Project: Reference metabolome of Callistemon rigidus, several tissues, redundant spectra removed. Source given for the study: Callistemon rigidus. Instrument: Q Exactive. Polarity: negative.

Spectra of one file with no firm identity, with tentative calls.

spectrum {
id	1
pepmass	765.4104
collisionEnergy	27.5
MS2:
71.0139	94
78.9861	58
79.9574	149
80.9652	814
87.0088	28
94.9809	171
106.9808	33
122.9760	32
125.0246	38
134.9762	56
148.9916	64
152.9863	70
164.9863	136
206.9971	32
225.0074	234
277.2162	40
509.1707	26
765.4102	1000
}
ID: Tentative composition C37H65O14S-. Confidence 0.50.
Assigned peaks: 765.4102 = precursor; 225.0074 = C6H9O7S-; 164.9863 = C4H5O5S-; 152.9863 = C3H5O5S-; 148.9916 = C4H5O4S-; 134.9762 = C3H3O4S-; 125.0246 = C6H5O3-; 106.9808 = C2H3O3S-; 94.9809 = CH3O3S-; 80.9652 = HO3S-; 78.9861 = CH3O2S-; 71.0139 = C3H3O2-

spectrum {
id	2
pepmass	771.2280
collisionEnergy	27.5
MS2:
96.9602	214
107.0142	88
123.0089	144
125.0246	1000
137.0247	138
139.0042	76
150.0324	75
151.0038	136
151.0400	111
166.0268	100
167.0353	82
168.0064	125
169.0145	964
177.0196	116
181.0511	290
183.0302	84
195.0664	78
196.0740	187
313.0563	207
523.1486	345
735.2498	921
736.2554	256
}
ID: By mass alone: 125.0246 C6H5O3-.

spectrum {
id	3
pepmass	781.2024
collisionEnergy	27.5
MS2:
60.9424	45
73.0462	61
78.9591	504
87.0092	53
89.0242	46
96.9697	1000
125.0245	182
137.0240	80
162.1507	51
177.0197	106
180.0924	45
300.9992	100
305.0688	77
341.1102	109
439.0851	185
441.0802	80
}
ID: By mass alone: 162.1507 C8H20NO2-, 125.0245 C6H5O3-, 87.0092 C3H3O3-.
